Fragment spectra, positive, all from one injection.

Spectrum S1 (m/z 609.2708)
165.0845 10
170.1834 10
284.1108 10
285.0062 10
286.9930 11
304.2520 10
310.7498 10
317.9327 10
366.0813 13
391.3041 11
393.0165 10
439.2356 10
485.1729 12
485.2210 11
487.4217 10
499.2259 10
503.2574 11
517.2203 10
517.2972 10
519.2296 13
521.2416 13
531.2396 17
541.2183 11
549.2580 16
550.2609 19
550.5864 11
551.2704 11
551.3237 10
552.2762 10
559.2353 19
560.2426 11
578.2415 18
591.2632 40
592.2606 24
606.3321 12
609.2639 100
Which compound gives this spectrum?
Precursor loses H2O to 591.2632. No confident formula. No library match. tR 463 s.

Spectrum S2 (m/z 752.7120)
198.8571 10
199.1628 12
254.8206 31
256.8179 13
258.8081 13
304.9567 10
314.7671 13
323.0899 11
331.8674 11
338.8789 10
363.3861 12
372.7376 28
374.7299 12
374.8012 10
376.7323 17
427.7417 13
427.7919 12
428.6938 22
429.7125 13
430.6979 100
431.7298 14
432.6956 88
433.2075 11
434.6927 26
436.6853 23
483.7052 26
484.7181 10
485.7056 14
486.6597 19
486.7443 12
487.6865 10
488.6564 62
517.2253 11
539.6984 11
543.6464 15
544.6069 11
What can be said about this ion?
Ion formula probably C47H94NO5+. Some main peaks are unassigned, so the spectrum may be mixed. tR 690 s.

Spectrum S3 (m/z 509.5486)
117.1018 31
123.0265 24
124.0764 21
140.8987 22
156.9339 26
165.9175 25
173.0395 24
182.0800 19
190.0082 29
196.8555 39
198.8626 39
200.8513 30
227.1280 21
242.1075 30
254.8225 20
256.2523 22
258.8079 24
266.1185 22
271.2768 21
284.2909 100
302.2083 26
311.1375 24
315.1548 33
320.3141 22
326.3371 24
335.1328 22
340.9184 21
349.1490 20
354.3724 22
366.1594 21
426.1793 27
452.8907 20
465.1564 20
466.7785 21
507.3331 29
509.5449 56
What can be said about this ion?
Fragments with one fitting formula: 124.0764 C7H10NO+, 117.1018 C5H13N2O+. No confident formula. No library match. tR 758 s.

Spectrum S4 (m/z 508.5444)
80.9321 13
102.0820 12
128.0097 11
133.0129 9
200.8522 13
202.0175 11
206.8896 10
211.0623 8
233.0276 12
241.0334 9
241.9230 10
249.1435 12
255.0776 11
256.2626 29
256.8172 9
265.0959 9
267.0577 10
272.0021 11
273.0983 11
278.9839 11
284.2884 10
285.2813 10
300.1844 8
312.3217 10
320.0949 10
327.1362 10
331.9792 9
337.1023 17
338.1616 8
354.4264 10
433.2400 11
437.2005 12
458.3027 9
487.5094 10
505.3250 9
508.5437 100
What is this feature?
Ion formula probably C34H70NO+. Some main peaks are unassigned, so the spectrum may be mixed. tR 759 s.

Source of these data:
Study organism: Porites
MS platform: maXis
This injection: method: maXis QTOF
Title: Coral Interface Metabolomics
